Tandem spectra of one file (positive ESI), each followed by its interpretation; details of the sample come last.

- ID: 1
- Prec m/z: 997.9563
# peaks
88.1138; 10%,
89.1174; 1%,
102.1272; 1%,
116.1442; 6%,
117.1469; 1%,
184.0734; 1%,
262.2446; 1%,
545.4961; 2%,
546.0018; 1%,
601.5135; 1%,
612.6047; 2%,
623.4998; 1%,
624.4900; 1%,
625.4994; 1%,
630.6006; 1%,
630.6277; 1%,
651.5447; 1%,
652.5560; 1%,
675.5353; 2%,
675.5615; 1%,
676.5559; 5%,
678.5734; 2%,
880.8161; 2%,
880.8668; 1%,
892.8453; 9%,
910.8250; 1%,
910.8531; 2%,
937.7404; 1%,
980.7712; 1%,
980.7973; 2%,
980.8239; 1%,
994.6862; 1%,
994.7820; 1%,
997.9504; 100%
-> Small ions: 116.1442 C7H18N+, 102.1272 C6H16N+. No confident formula. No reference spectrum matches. It comes off at 616 s.

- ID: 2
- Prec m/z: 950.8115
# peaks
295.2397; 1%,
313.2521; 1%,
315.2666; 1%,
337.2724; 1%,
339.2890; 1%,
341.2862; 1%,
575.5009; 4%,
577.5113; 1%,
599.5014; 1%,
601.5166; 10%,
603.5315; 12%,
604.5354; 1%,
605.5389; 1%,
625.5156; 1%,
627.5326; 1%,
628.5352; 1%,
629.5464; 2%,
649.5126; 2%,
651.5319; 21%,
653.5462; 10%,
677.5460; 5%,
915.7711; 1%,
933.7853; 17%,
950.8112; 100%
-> Best ion formula, uncertain: C61H106NO6+. The selected precursor is its M+2 isotope peak. It comes off at 621 s.

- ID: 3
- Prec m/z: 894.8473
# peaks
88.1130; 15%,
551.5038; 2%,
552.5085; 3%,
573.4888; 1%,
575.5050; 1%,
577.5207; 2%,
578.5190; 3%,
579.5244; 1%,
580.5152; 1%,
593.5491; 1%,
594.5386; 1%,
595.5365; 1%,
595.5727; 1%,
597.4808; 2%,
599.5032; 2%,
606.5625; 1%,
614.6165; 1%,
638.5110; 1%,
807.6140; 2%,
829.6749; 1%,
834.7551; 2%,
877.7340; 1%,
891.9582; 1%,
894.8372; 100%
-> The ion is C56H112NO6+. Likely class: Glycerolipids. This scan alone may not settle the call. Estimated probability 0.91. It comes off at 633 s.
Annotated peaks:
551.5038: C35H67O4+
593.5491: C38H73O4+

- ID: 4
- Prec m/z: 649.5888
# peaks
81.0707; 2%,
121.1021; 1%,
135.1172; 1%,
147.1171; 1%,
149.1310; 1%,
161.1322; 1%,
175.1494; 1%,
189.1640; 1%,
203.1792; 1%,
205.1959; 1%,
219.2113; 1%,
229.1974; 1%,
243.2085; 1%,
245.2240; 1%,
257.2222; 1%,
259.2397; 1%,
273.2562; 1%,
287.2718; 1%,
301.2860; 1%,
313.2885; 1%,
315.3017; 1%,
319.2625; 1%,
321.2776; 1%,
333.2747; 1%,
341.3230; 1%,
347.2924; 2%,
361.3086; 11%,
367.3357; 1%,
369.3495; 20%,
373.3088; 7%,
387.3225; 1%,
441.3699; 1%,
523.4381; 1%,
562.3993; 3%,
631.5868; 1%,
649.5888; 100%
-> Best ion formula, uncertain: C45H77O2+. This scan alone may not settle the call. It comes off at 642 s.

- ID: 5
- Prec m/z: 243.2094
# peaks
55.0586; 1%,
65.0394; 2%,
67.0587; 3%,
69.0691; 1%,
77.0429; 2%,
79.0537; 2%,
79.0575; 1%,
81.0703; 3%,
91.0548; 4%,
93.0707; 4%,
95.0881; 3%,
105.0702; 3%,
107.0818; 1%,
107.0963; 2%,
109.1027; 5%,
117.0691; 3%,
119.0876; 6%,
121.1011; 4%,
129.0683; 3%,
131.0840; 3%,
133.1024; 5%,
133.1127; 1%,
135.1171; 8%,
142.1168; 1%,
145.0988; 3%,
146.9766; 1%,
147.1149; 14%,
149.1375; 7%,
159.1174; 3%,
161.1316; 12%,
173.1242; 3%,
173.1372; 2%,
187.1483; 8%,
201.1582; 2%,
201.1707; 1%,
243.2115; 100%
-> Losses from the precursor: C4H8 to 187.1483. Small ions: 159.1174 C12H15+, 135.1171 C10H15+, 121.1011 C9H13+, 105.0702 C8H9+, 93.0707 C7H9+, 91.0548 C7H7+, 81.0703 C6H9+, 79.0537 C6H7+, 69.0691 C5H9+, 65.0394 C5H5+. Commonly read as 91.0548 (benzyl or tropylium), though other structures fit. No confident formula. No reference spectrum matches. It comes off at 655 s.

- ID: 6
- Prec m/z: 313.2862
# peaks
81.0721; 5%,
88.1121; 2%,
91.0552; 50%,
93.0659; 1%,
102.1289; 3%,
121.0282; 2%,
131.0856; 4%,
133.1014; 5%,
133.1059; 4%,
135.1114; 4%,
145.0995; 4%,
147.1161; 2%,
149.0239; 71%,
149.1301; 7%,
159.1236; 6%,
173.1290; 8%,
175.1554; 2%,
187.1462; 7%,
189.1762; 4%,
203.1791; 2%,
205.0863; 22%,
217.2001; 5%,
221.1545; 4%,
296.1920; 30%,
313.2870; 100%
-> Small ions: 91.0552 C7H7+. Commonly read as 91.0552 (benzyl or tropylium), though other structures fit. No confident formula. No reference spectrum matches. It comes off at 655 s.

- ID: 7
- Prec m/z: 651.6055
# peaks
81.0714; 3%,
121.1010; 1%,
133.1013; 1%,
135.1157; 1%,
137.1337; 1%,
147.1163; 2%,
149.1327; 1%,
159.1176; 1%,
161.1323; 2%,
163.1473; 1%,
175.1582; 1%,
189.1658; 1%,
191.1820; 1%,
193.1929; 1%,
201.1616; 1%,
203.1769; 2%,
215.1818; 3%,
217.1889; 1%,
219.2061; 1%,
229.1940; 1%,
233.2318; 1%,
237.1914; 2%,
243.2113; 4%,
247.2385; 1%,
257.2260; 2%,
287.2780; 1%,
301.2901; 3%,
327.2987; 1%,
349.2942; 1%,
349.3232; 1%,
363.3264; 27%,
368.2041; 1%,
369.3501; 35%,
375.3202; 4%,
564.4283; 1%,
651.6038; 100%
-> Tentative formulas, best first: C45H79O2+, score 0.85. The first would be C45H78O2 as [M+H]+. If C45H79O2+: peaks explained: 369.3501 C27H45+, 363.3264 C24H43O2+, 301.2901 C22H37+, 257.2260 C19H29+, 243.2113 C18H27+, 161.1323 C12H17+, 147.1163 C11H15+. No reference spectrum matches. It comes off at 656 s.

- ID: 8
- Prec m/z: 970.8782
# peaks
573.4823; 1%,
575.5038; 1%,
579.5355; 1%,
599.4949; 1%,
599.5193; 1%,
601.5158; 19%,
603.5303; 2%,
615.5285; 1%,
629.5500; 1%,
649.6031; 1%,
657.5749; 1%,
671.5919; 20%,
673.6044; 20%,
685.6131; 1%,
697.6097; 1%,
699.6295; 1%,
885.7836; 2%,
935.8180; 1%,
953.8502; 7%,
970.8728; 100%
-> No confident formula. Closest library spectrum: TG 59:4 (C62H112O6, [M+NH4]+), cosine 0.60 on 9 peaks; too weak to name it. It comes off at 657 s.

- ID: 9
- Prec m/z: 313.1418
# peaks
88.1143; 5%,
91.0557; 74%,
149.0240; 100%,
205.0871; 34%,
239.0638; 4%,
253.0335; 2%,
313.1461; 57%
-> Likely Benzyl butyl phthalate, CCCCOC(=O)c1ccccc1C(=O)OCc1ccccc1 or a close isomer (C19H20O4, [M+H]+). Likely class: Benzene and substituted derivatives. Estimated probability 0.81. It comes off at 670 s.
Ranked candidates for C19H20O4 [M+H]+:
0.45 Benzyl butyl phthalate, CCCCOC(=O)c1ccccc1C(=O)OCc1ccccc1
0.55 not listed
Annotated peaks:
149.0240: C8H5O3+
205.0871: C12H13O3+
313.1461: precursor

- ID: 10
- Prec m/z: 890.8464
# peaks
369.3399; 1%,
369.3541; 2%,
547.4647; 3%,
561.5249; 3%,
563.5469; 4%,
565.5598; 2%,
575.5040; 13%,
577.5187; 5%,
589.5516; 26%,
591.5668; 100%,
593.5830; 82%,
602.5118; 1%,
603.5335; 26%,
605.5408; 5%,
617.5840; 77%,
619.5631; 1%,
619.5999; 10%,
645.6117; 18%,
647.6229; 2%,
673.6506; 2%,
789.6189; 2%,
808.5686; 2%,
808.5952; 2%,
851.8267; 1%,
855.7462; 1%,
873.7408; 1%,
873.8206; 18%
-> The ion is C57H112NO5+. This scan alone may not settle the call. It comes off at 673 s.

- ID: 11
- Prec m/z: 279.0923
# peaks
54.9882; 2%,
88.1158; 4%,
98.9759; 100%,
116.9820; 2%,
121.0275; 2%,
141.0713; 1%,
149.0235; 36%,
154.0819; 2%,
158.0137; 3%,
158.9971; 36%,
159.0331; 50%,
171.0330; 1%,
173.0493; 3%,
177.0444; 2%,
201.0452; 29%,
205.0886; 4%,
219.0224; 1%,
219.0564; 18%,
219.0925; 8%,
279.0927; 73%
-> The ion is C18H16OP+. Some main peaks are unassigned, so the spectrum may be mixed. It comes off at 675 s.

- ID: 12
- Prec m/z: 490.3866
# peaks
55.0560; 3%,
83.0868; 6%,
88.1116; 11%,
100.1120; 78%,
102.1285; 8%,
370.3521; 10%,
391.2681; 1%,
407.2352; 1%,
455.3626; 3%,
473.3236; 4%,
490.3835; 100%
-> Tentative formulas, best first: C30H52NO4+, score 0.61. The first would be C30H51NO4 as [M+H]+. If C30H52NO4+: assigned ions: 102.1285 C6H16N+, 100.1120 C6H14N+, 88.1116 C5H14N+. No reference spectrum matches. It comes off at 678 s.

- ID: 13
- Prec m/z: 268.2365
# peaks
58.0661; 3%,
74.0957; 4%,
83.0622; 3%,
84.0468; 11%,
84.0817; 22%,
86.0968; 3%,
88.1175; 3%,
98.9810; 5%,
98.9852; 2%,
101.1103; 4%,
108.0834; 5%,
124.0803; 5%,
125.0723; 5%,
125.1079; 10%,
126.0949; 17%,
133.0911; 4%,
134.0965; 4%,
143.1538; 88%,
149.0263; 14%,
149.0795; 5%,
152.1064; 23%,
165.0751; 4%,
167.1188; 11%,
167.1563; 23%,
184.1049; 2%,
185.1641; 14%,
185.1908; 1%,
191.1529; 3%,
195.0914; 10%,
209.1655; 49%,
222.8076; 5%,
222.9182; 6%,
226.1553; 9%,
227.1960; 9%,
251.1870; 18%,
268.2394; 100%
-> Small ions: 143.1538 C8H19N2+. No confident formula. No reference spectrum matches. It comes off at 680 s.

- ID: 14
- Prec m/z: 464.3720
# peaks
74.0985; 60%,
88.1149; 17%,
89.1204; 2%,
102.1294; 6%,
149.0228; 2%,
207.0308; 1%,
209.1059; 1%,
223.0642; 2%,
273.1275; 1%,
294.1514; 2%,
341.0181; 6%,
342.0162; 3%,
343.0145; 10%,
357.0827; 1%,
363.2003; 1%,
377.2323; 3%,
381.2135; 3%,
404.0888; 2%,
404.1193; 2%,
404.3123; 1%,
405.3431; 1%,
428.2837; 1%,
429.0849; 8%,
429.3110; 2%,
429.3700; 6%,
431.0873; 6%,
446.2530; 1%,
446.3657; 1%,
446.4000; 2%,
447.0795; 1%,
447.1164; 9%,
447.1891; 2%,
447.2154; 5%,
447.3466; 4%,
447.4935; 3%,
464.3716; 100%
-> Best ion formula, uncertain: C28H50NO4+. This scan alone may not settle the call. It comes off at 689 s.

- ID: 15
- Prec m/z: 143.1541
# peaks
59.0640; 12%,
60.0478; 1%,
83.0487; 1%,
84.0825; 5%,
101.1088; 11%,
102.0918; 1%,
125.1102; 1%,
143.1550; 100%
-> Best ion formula, uncertain: C8H19N2+. The call may need more than this one scan. It comes off at 698 s.

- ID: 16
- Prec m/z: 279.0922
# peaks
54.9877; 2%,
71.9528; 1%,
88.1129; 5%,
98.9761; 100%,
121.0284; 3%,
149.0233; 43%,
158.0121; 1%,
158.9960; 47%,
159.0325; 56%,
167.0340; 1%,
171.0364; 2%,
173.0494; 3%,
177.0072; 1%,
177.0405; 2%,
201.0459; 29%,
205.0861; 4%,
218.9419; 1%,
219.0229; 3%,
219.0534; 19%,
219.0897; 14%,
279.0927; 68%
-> The ion is C18H16OP+. Some main peaks are unassigned, so the spectrum may be mixed. It comes off at 701 s.

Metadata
Run type: pooled QC
Project: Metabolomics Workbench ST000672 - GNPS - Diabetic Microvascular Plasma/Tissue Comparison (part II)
